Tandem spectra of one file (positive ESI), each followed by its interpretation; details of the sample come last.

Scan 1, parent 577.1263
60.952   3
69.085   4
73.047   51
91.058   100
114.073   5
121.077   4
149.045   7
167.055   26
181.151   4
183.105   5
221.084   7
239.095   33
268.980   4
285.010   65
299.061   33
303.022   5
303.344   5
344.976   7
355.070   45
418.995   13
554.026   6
Reads as siloxane background ion. Confidence 0.95. Elutes at 11 s.

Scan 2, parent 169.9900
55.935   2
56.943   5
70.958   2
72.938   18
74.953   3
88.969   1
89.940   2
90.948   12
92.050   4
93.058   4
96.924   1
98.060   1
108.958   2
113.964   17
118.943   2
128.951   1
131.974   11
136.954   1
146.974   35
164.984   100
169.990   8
Reads as inorganic or metal-containing ion. Confidence 0.80. Elutes at 20 s.

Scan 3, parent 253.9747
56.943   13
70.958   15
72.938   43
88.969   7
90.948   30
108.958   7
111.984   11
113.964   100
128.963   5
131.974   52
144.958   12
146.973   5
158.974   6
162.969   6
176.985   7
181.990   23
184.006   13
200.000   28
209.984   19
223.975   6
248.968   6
Reads as inorganic or metal-containing ion. Confidence 0.65. Elutes at 21 s.

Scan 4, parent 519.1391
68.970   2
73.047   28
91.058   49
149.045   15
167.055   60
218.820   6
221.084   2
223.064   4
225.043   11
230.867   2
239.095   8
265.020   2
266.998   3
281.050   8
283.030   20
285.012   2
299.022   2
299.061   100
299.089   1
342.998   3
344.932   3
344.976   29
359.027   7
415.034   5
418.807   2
Reads as siloxane background ion. Confidence 0.95. Elutes at 27 s.

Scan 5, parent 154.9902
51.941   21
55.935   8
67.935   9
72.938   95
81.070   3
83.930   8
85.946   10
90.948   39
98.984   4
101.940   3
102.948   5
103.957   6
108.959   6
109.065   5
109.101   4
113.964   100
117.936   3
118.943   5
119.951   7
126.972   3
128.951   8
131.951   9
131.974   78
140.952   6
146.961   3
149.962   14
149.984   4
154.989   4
Reads as inorganic or metal-containing ion. Confidence 0.80. Elutes at 28 s.

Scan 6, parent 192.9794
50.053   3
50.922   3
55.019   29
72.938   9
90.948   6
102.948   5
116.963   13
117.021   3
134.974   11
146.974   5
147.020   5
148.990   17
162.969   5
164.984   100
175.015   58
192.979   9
Reads as inorganic or metal-containing ion. A better scan would help confirm this. Confidence 0.78. Elutes at 30 s.

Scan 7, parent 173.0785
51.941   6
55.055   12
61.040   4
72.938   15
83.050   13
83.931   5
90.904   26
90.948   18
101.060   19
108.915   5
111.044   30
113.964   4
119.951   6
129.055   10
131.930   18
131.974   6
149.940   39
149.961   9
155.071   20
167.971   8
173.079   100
Unknown. Elutes at 33 s.

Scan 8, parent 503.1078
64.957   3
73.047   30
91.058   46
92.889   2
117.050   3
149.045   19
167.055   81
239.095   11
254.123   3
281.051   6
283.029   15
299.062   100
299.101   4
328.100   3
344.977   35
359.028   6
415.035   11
Reads as siloxane background ion. Confidence 0.95. Elutes at 34 s.

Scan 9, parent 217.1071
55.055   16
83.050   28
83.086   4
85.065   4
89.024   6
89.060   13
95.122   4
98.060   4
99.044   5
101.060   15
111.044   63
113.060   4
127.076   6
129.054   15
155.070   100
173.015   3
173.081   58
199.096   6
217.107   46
[M+H]+ of C10H16O5; best candidate, uncertain: Lactone G (AA-DEG), O=C1CCCCC(=O)OCCOCCO1. Confidence 0.62. Elutes at 55 s.
Fragment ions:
217.107: C10H17O5+ precursor
199.096: C10H15O4+ (H2O lost)
173.081: C8H13O4+ (C2H4O lost)
155.070: C8H11O3+ (C2H6O2 lost)
129.054: C6H9O3+ (C4H8O2 lost)
127.076: C7H11O2+ (C3H6O3 lost)
111.044: C6H7O2+
101.060: C5H9O2+
99.044: C5H7O2+
89.060: C4H9O2+
89.024: C3H5O3+
85.065: C5H9O+
83.050: C5H7O+
55.055: C4H7+
Ranked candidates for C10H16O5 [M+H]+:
0.62 Lactone G (AA-DEG), O=C1CCCCC(=O)OCCOCCO1
0.38 none of these

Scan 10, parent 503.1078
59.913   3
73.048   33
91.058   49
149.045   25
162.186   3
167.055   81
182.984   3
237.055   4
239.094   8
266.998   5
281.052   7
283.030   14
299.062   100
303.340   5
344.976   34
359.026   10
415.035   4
Reads as siloxane background ion. Confidence 0.95. Elutes at 56 s.

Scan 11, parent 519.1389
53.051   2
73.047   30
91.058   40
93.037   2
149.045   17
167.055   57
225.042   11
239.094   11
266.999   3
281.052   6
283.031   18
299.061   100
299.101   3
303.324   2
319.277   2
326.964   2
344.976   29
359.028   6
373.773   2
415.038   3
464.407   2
Reads as siloxane background ion. Confidence 0.95. Elutes at 59 s.

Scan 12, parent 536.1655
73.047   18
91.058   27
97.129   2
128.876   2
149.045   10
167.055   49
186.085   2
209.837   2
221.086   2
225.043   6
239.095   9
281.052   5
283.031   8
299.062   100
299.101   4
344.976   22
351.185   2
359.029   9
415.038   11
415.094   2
Reads as siloxane background ion. Confidence 0.95. Elutes at 59 s.

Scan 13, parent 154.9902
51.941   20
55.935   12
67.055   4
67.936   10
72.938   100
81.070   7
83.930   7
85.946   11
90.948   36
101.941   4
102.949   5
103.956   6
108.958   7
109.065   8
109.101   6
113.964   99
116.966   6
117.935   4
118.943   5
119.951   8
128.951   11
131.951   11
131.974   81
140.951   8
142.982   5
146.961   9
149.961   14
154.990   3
Reads as inorganic or metal-containing ion. Confidence 0.80. Elutes at 62 s.

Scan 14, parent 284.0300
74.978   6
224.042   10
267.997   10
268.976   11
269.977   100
Reads as inorganic or metal-containing ion. Confidence 0.80. Elutes at 63 s.

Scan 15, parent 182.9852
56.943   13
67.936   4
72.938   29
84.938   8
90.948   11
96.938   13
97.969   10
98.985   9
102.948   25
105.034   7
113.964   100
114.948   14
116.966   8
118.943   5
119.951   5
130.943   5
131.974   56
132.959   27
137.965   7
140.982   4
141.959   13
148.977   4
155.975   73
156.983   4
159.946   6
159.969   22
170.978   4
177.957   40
Reads as inorganic or metal-containing ion. Confidence 0.80. Elutes at 69 s.

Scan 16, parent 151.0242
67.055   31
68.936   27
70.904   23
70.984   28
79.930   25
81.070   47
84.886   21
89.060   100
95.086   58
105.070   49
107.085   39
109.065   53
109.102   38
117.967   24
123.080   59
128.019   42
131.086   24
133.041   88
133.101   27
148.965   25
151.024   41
Unknown. Elutes at 70 s.

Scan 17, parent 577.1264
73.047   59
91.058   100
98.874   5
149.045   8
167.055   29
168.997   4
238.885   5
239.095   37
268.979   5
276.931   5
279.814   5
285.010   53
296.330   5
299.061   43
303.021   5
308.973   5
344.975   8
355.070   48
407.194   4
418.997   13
Reads as siloxane background ion. Confidence 0.95. Elutes at 77 s.

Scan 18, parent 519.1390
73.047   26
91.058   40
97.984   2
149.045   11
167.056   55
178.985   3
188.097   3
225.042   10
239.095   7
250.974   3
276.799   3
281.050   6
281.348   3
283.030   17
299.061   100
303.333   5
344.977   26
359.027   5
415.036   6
Reads as siloxane background ion. Confidence 0.95. Elutes at 91 s.

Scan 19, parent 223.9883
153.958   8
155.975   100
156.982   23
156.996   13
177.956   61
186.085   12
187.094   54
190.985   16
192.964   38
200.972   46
Reads as inorganic or metal-containing ion. Confidence 0.80. Elutes at 92 s.

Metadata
Mass spectrometer: Q Exactive HF
Preparation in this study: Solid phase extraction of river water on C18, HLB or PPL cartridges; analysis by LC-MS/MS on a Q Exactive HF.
Sample metadata: run type: pooled QC
Data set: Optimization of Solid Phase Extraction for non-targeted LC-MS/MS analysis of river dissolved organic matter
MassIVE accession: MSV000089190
